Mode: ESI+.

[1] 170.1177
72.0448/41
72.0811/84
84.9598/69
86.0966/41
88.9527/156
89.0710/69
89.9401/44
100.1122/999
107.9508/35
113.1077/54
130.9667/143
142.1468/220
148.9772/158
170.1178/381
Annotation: Tentative composition C9H16NO2+. Confidence 0.88. Observed at 1.0 min.
Assigned peaks: 170.1178 C9H16NO2+ precursor | 100.1122 C6H14N+ (C3H2O2 lost) | 86.0966 C5H12N+ (C4H4O2 lost) | 72.0811 C4H10N+ (C5H6O2 lost) | 72.0448 C3H6NO+ (C6H10O lost)

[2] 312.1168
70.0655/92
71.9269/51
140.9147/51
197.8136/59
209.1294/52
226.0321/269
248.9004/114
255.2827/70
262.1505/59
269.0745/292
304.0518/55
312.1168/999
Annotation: Tentative composition C17H18N3OS+. Confidence 0.59. Observed at 1.7 min.
Assigned peaks: 312.1168 C17H18N3OS+ precursor | 269.0745 C15H13N2OS+ (C2H5N lost) | 226.0321 C13H8NOS+ (C4H10N2 lost) | 70.0655 C4H8N+
Chance of each structure for C17H17N3OS [M+H]+: 6-piperazin-1-ylbenzo[b][1,4]benzothiazepin-2-ol, Oc1ccc2c(c1)Sc1ccccc1C(N1CCNCC1)=N2 (43%) | other (57%)

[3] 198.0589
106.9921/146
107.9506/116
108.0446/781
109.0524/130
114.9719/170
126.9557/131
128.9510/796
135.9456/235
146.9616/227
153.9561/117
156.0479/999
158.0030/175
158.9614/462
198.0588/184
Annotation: Tentative composition C9H12NO2S+. Observed at 1.9 min.

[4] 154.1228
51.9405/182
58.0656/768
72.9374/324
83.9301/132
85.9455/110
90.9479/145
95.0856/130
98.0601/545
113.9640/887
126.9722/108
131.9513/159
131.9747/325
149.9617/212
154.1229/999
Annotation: Ion formula C9H16NO+; adduct and structure open. Much of the strong signal is not assigned to this ion. Observed at 2.0 min.

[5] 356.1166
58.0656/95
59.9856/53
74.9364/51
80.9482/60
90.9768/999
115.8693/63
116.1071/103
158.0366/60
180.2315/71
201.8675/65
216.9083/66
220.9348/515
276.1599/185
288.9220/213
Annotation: Ion formula C16H22NO6S+; adduct and structure open. A better scan would help confirm this. Much of the strong signal is not assigned to this ion. Observed at 2.5 min.

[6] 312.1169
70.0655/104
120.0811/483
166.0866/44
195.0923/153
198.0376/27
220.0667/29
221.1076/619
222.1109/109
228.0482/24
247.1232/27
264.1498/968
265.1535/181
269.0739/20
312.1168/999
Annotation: Likely 6-piperazin-1-ylbenzo[b][1,4]benzothiazepine 11-oxide, O=S1c2ccccc2N=C(N2CCNCC2)c2ccccc21 (C17H17N3OS, [M+H]+). Likely class: Benzothiazepines. Confidence 0.74. Observed at 2.9 min.
Assigned peaks: 312.1168 C17H18N3OS+ precursor | 264.1498 C17H18N3+ (OS lost) | 221.1076 C15H13N2+ (C2H5NOS lost) | 195.0923 C13H11N2+ (C4H7NOS lost) | 120.0811 C8H10N+ (C9H8N2OS lost) | 70.0655 C4H8N+
Chance of each structure for C17H17N3OS [M+H]+: 6-piperazin-1-ylbenzo[b][1,4]benzothiazepine 11-oxide, O=S1c2ccccc2N=C(N2CCNCC2)c2ccccc21 (74%) | other (26%)

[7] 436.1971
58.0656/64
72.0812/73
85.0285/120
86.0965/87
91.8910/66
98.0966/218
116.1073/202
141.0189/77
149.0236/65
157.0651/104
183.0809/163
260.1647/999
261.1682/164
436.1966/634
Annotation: Likely Propranolol glucuronide, CC(C)NCC(COc1cccc2ccccc12)OC1OC(C(=O)O)C(O)C(O)C1O or a close isomer (C22H29NO8, [M+H]+). Confidence 0.70. Observed at 3.1 min.
Assigned peaks: 436.1966 C22H30NO8+ precursor | 260.1647 C16H22NO2+ (C6H8O6 lost) | 183.0809 C13H11O+ | 157.0651 C11H9O+ | 149.0236 C8H5O3+ | 141.0189 C6H5O4+ | 116.1073 C6H14NO+ | 98.0966 C6H12N+ | 86.0965 C5H12N+ | 85.0285 C4H5O2+ | 72.0812 C4H10N+ | 58.0656 C3H8N+
Chance of each structure for C22H29NO8 [M+H]+: Propranolol glucuronide, CC(C)NCC(COc1cccc2ccccc12)OC1OC(C(=O)O)C(O)C(O)C1O (70%) | CC(C)N(CC(O)COc1cccc2ccccc12)C1OC(C(=O)O)C(O)C(O)C1O (in silico) (3%) | other (27%)

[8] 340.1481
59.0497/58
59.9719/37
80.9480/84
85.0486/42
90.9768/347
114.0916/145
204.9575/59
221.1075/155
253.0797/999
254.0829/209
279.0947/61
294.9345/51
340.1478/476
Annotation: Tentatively Quetiapine Hydroxy Impurity, OCCN1CCN(C2=Nc3ccccc3Sc3ccccc32)CC1 (C19H21N3OS, [M+H]+). Likely class: Benzothiazepines. Confidence 0.65. Observed at 3.2 min.
Assigned peaks: 340.1478 C19H22N3OS+ precursor | 279.0947 C17H15N2S+ (C2H7NO lost) | 253.0797 C15H13N2S+ (C4H9NO lost) | 221.1075 C15H13N2+ (C4H9NOS lost) | 114.0916 C6H12NO+ | 59.0497 C3H7O+
Chance of each structure for C19H21N3OS [M+H]+: Quetiapine Hydroxy Impurity, OCCN1CCN(C2=Nc3ccccc3Sc3ccccc32)CC1 (65%) | [CH2-][S+]1C2=C(C=C=C2)C(N2CCN(CCO)CC2)=Nc2ccccc21 (in silico) (3%) | other (32%)

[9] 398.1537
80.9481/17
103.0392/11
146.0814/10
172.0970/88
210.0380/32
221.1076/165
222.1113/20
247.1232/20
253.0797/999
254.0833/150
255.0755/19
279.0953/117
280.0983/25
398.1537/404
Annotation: Likely O=C(O)COCCN1CCN(C2=Nc3ccccc3Sc3ccccc32)CC1 (C21H23N3O3S, [M+H]+). Likely class: Benzothiazepines. Confidence 0.74. Observed at 3.2 min.
Assigned peaks: 398.1537 C21H24N3O3S+ precursor | 279.0953 C17H15N2S+ (C4H9NO3 lost) | 253.0797 C15H13N2S+ (C6H11NO3 lost) | 221.1076 C15H13N2+ (C6H11NO3S lost) | 172.0970 C8H14NO3+
Chance of each structure for C21H23N3O3S [M+H]+: O=C(O)COCCN1CCN(C2=Nc3ccccc3Sc3ccccc32)CC1 (74%) | other (26%)

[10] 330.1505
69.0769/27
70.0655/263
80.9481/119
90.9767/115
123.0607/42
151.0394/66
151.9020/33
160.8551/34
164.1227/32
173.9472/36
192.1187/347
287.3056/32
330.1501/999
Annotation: Tentatively Paroxetine, Fc1ccc(C2CCNCC2COc2ccc3c(c2)OCO3)cc1 (C19H20FNO3, [M+H]+). Likely class: Piperidines. A better scan would help confirm this. Confidence 0.62. Observed at 3.7 min.
Assigned peaks: 330.1501 C19H21FNO3+ precursor | 192.1187 C12H15FN+ (C7H6O3 lost) | 151.0394 C8H7O3+ (C11H14FN lost) | 123.0607 C8H8F+ | 70.0655 C4H8N+
Chance of each structure for C19H20FNO3 [M+H]+: Paroxetine, Fc1ccc(C2CCNCC2COc2ccc3c(c2)OCO3)cc1 (62%) | other (38%)

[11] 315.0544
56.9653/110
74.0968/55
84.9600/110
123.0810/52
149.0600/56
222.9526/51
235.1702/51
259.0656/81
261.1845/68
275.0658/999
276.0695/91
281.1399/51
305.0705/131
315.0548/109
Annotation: Small ions: 123.0810 C8H11O+, 74.0968 C4H12N+. Observed at 4.3 min.

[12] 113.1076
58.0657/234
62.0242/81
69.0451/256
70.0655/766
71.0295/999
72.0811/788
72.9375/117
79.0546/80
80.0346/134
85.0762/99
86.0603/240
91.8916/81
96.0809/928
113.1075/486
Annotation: Ion formula C6H13N2+; adduct and structure open. Confidence 1.00. Observed at 5.3 min.
Assigned peaks: 113.1075 C6H13N2+ precursor | 96.0809 C6H10N+ (NH3 lost) | 85.0762 C4H9N2+ (C2H4 lost) | 72.0811 C4H10N+ (C2H3N lost) | 70.0655 C4H8N+ (C2H5N lost) | 69.0451 C3H5N2+ (C3H8 lost) | 58.0657 C3H8N+ (C3H5N lost)

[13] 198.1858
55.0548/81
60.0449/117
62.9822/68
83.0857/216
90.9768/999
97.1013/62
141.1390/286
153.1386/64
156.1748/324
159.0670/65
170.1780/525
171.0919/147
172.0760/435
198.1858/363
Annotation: Tentative composition C12H24NO+. This spectrum alone may not be enough to confirm it. Much of the strong signal is not assigned to this ion. Observed at 8.3 min.

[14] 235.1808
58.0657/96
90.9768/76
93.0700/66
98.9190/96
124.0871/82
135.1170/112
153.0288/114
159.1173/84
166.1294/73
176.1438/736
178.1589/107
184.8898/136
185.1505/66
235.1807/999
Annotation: Tentative composition C14H23N2O+. A better scan would help confirm this. Confidence 0.81. Observed at 8.3 min.
Assigned peaks: 235.1807 C14H23N2O+ precursor | 178.1589 C12H20N+ (C2H3NO lost) | 176.1438 C12H18N+ (C2H5NO lost) | 159.1173 C12H15+ (C2H8N2O lost) | 135.1170 C10H15+ (C4H8N2O lost) | 93.0700 C7H9+ (C7H14N2O lost) | 58.0657 C3H8N+ (C11H15NO lost)

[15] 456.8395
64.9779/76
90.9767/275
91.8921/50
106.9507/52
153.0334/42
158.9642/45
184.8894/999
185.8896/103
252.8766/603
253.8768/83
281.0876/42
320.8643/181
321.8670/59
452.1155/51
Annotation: Likely inorganic or metal-containing ion. Confidence 0.80. Observed at 8.3 min.

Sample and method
Species: Homo sapiens
MS platform: Q Exactive
Material: serum
Title: U19 T1000 Serum Untargeted Metabolomics
